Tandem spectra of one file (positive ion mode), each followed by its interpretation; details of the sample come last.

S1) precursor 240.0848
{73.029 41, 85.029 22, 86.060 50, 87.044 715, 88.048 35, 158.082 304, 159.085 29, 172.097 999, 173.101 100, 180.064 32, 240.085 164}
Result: C9H15NNaO5+; most likely C9H15NO5 as [M+Na]+. No structure assigned. Another ion of the same compound would help confirm this. It comes off at 263 s.
Annotated peaks: 73.029 C3H5O2+; 86.060 C4H8NO+; 87.044 C4H7O2+; 158.082 C7H12NO3+ loss of C2H3NaO2; 172.097 C8H14NO3+ loss of CHNaO2; 240.085 C9H15NNaO5+ (precursor)

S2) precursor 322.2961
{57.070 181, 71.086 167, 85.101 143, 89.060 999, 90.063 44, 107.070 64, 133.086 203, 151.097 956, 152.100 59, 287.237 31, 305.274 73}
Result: [M+NH4]+ of C17H36O4; probably 2-[2-(2-undecoxyethoxy)ethoxy]ethanol, CCCCCCCCCCCOCCOCCOCCO or a near isomer. It comes off at 263 s.
Annotated peaks: 57.070 C4H9+; 71.086 C5H11+; 85.101 C6H13+; 107.070 C4H11O3+; 151.097 C6H15O4+
Structure candidates for C17H36O4 [M+NH4]+, most likely first: 2-[2-(2-undecoxyethoxy)ethoxy]ethanol, CCCCCCCCCCCOCCOCCOCCO (72%); other (28%)

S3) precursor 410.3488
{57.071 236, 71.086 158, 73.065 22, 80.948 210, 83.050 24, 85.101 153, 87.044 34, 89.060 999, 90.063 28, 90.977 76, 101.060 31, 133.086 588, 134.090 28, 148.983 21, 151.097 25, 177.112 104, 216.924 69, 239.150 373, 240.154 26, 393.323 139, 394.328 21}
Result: [M+NH4]+ of C21H44O6; a weak lead is 2-[2-[2-[2-(2-undecoxyethoxy)ethoxy]ethoxy]ethoxy]ethanol, CCCCCCCCCCCOCCOCCOCCOCCOCCO or something close to it. Class: Organooxygen compounds. It comes off at 263 s.
Annotated peaks: 57.071 C4H9+; 71.086 C5H11+; 85.101 C6H13+; 239.150 C10H23O6+; 393.323 C21H45O6+ loss of NH3
Structure candidates for C21H44O6 [M+NH4]+, most likely first: 2-[2-[2-[2-(2-undecoxyethoxy)ethoxy]ethoxy]ethoxy]ethanol, CCCCCCCCCCCOCCOCCOCCOCCOCCO (63%); CC(C)CCCCCCCCOCCOCCOCCOCCOCCO (5%); other (32%)

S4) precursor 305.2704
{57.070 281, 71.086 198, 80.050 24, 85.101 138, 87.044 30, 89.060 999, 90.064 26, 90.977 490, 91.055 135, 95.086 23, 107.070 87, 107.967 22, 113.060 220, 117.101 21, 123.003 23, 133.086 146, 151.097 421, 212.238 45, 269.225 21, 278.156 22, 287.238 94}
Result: [M+H]+ of C17H36O4; a weak lead is 2-[2-(2-undecoxyethoxy)ethoxy]ethanol, CCCCCCCCCCCOCCOCCOCCO or something close to it. Class: Organooxygen compounds. It comes off at 263 s.
Annotated peaks: 57.070 C4H9+; 71.086 C5H11+; 85.101 C6H13+; 91.055 C7H7+; 107.070 C4H11O3+; 113.060 C6H9O2+; 151.097 C6H15O4+
Structure candidates for C17H36O4 [M+H]+, most likely first: 2-[2-(2-undecoxyethoxy)ethoxy]ethanol, CCCCCCCCCCCOCCOCCOCCO (62%); other (38%)

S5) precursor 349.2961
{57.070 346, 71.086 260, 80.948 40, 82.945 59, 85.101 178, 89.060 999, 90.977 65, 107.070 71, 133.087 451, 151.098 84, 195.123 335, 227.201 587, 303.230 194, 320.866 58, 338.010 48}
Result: [M+H]+ of C19H40O5; a weak lead is 2-[2-[2-(2-undecoxyethoxy)ethoxy]ethoxy]ethanol, CCCCCCCCCCCOCCOCCOCCOCCO or something close to it. Class: Organooxygen compounds. It comes off at 263 s.
Annotated peaks: 57.070 C4H9+; 71.086 C5H11+; 85.101 C6H13+; 107.070 C4H11O3+; 151.098 C6H15O4+; 195.123 C8H19O5+
Structure candidates for C19H40O5 [M+H]+, most likely first: 2-[2-[2-(2-undecoxyethoxy)ethoxy]ethoxy]ethanol, CCCCCCCCCCCOCCOCCOCCOCCO (69%); other (31%)

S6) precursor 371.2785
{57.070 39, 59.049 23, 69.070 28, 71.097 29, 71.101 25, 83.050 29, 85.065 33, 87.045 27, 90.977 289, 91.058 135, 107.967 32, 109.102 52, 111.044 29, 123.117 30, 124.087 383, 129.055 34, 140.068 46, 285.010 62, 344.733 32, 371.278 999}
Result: Tentative composition C19H40NaO5+. Another ion of the same compound would help confirm this. It comes off at 264 s.

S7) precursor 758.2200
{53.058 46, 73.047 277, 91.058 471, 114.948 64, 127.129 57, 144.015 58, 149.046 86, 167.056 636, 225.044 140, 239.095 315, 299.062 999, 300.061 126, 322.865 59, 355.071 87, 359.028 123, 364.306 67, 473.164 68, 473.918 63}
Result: Likely siloxane background ion. It comes off at 264 s.

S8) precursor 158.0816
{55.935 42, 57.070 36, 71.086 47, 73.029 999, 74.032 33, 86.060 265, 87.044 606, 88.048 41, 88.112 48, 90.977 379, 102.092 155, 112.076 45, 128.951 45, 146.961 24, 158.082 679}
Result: Tentative composition C7H12NO3+. It comes off at 265 s.
Annotated peaks: 71.086 C5H11+ loss of C2HNO3; 73.029 C3H5O2+ loss of C4H7NO; 86.060 C4H8NO+ loss of C3H4O2; 87.044 C4H7O2+ loss of C3H5NO; 102.092 C5H12NO+ loss of C2O2; 112.076 C6H10NO+ loss of CH2O2; 158.082 C7H12NO3+ (precursor)

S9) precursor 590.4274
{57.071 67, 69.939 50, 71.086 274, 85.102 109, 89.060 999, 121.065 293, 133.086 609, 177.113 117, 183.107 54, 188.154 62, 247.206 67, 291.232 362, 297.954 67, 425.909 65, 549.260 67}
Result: [M+NH4]+ of C31H56O9; a weak lead is CCCCCCCCCc1ccc(OCCOCCOCCOCCOCCOCCOCCOCCO)cc1 or something close to it. It comes off at 266 s.
Annotated peaks: 57.071 C4H9+; 71.086 C5H11+; 85.102 C6H13+; 121.065 C8H9O+; 247.206 C17H27O+; 291.232 C19H31O2+
Structure candidates for C31H56O9 [M+NH4]+, most likely first: CCCCCCCCCc1ccc(OCCOCCOCCOCCOCCOCCOCCOCCO)cc1 (42%); CCCCCCC(C)(C)c1ccc(OCCOCCOCCOCCOCCOCCOCCOCCO)cc1 (7%); CCC(C)CCC(CC)c1ccc(OCCOCCOCCOCCOCCOCCOCCOCCO)cc1 (3%); other (48%)

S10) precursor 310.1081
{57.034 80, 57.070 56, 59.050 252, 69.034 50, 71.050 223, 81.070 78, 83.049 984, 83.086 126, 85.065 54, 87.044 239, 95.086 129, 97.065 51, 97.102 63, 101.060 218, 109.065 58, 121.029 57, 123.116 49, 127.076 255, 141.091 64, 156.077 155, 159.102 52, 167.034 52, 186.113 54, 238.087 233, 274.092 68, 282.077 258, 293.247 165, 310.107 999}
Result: Tentative formulas, best first: C18H16NO4+, score 0.73. The first would be C18H15NO4 as [M+H]+. Assuming C18H16NO4+: fragments: 282.077 C16H12NO4+, 238.087 C15H12NO2+, 167.034 C8H7O4+, 121.029 C7H5O2+, 109.065 C7H9O+, 101.060 C5H9O2+, 97.065 C6H9O+, 87.044 C4H7O2+, 85.065 C5H9O+, 83.049 C5H7O+, 81.070 C6H9+, 71.050 C4H7O+, 69.034 C4H5O+, 59.050 C3H7O+, 57.070 C4H9+, 57.034 C3H5O+. Mass differences fit C2H4 to 282.077. It comes off at 267 s.

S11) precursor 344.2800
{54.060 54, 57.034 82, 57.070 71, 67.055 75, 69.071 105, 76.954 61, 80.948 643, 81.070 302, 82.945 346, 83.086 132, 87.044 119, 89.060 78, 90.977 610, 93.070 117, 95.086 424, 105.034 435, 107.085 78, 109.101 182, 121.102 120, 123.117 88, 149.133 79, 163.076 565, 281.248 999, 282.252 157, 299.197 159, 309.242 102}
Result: Tentative composition C19H38NO4+. It comes off at 267 s.
Annotated peaks: 57.034 C3H5O+; 57.070 C4H9+; 67.055 C5H7+; 69.071 C5H9+; 81.070 C6H9+; 83.086 C6H11+; 87.044 C4H7O2+; 93.070 C7H9+; 95.086 C7H11+; 105.034 C7H5O+; 107.085 C8H11+; 109.101 C8H13+; 121.102 C9H13+; 123.117 C9H15+; 149.133 C11H17+; 163.076 C10H11O2+; 281.248 C18H33O2+ loss of CH5NO2; 309.242 C19H33O3+ loss of H2O + NH3

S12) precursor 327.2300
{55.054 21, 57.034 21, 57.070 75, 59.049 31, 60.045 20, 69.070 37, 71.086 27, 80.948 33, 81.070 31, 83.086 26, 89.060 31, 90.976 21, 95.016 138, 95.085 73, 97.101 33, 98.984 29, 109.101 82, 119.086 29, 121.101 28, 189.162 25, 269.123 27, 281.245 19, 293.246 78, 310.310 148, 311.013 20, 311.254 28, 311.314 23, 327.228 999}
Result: Low-mass fragments fit 121.101 C9H13+, 119.086 C9H11+, 109.101 C8H13+, 97.101 C7H13+, 95.085 C7H11+, 89.060 C4H9O2+, 83.086 C6H11+, 81.070 C6H9+, 71.086 C5H11+, 69.070 C5H9+, 60.045 C2H6NO+, 59.049 C3H7O+, 57.070 C4H9+, 57.034 C3H5O+, 55.054 C4H7+. Often a marker: 89.060 (polyethylene glycol unit); isomers are possible. It comes off at 268 s.

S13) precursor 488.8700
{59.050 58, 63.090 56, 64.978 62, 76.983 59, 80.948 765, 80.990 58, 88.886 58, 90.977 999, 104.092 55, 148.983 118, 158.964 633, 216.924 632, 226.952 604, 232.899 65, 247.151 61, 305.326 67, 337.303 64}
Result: Likely inorganic or metal-containing ion. It comes off at 269 s.

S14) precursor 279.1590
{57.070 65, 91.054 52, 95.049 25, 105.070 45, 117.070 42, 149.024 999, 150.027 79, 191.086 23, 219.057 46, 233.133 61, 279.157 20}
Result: [M+H]+ of C16H22O4; a weak lead is Dibutyl phthalate, CCCCOC(=O)c1ccccc1C(=O)OCCCC or something close to it. Class: Benzene and substituted derivatives. It comes off at 270 s.
Annotated peaks: 57.070 C4H9+; 91.054 C7H7+; 105.070 C8H9+; 117.070 C9H9+; 149.024 C8H5O3+; 279.157 C16H23O4+ (precursor)
Structure candidates for C16H22O4 [M+H]+, most likely first: Dibutyl phthalate, CCCCOC(=O)c1ccccc1C(=O)OCCCC (61%); Diisobutyl phthalate, CC(C)COC(=O)c1ccccc1C(=O)OCC(C)C (11%); other (28%)

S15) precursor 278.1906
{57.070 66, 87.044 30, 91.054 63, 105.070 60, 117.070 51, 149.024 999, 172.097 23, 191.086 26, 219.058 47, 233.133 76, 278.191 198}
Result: The ion is C20H24N+. Much of the strong signal is not assigned to this ion. It comes off at 271 s.

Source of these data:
Species: Homo sapiens
Acquired on: Q Exactive
Extract: ethanol-water (9:1)
Run type: standard
Method: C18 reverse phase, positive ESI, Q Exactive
